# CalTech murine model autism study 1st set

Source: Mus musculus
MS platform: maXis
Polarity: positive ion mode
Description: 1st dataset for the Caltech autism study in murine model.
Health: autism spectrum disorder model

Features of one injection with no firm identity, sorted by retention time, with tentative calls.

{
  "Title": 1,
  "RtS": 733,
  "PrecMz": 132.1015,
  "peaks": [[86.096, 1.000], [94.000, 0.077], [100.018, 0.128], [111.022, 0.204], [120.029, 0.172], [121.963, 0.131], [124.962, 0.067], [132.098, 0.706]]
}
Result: Ranked ion formulas (unconfirmed): C6H14NO2+ (score 0.15, explains 32%). Neutral losses: CH2O2 to 86.096. By mass alone: 86.096 C5H12N+.

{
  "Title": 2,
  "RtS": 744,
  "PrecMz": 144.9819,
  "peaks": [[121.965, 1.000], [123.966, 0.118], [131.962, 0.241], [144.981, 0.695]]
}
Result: Likely inorganic or metal-containing ion.

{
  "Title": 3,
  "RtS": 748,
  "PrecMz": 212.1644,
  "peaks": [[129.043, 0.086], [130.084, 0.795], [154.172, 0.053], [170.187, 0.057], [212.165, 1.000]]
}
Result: Ion formula probably C12H22NO2+.

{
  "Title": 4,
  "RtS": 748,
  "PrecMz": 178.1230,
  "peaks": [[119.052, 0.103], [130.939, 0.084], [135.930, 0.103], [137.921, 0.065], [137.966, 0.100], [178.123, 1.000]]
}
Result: Ion formula probably C11H16NO+. A better scan would help confirm this.

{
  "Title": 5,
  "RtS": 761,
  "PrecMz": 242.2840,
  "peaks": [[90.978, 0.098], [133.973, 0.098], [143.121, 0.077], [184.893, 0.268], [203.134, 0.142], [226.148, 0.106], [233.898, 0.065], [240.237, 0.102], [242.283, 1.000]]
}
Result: Ion formula C16H36N+; adduct and structure open.

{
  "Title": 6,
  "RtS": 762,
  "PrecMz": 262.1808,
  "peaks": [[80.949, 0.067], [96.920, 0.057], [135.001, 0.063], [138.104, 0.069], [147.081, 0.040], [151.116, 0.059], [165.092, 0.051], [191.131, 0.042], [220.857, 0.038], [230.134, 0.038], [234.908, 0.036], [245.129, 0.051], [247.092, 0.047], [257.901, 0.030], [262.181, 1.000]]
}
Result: Ion formula probably C16H24NO2+. A better scan would help confirm this.

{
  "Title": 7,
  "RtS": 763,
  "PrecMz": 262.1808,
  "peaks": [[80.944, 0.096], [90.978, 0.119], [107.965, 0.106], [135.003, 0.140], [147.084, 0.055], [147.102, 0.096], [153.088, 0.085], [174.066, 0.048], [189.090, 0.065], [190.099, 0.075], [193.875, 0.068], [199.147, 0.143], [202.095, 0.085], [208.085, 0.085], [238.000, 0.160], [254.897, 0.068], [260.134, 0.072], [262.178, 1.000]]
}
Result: Ion formula probably C16H24NO2+. A better scan would help confirm this.

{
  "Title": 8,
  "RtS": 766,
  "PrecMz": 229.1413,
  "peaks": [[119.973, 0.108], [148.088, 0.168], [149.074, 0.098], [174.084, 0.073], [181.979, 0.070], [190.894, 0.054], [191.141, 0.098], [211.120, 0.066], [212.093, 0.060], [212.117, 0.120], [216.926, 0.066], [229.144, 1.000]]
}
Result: Ion formula probably C12H21O4+. A better scan would help confirm this.

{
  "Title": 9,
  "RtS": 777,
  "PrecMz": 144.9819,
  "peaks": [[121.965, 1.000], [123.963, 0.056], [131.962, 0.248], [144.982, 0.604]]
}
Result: Likely inorganic or metal-containing ion.

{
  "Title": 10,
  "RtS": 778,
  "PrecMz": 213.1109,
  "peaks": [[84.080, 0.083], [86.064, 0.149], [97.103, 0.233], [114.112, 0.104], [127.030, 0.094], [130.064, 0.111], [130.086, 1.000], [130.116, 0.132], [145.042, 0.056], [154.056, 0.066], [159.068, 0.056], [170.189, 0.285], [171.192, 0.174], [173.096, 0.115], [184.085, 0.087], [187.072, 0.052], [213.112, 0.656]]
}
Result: By mass alone: 130.064 C9H8N+, 84.080 C5H10N+.

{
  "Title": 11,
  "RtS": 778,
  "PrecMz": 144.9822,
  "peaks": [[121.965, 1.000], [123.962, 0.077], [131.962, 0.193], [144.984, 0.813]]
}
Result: Likely inorganic or metal-containing ion.

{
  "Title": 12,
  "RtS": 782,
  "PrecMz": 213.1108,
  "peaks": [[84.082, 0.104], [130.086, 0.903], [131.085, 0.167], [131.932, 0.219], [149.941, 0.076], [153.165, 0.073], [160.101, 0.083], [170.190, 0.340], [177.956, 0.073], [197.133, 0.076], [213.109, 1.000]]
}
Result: Unassigned.

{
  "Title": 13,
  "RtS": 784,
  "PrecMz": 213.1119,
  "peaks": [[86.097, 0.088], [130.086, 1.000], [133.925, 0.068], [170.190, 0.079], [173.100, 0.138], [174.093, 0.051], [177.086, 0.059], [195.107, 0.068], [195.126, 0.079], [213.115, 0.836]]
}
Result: Unassigned.

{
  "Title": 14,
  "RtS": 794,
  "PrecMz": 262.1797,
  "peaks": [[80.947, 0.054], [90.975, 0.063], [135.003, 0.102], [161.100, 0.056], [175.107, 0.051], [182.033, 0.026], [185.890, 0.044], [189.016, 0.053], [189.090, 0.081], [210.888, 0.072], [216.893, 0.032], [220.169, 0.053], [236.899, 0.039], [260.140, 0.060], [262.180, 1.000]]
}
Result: Ion formula probably C16H24NO2+.

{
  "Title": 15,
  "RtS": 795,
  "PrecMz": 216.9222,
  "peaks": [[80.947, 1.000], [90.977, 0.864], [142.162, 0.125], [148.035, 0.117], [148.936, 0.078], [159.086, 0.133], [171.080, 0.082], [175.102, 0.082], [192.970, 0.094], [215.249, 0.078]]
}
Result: Likely inorganic or metal-containing ion.

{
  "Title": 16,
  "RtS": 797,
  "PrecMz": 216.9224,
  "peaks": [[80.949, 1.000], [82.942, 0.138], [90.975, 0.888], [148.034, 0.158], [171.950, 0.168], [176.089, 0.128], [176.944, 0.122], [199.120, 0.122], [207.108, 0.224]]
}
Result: Likely inorganic or metal-containing ion.
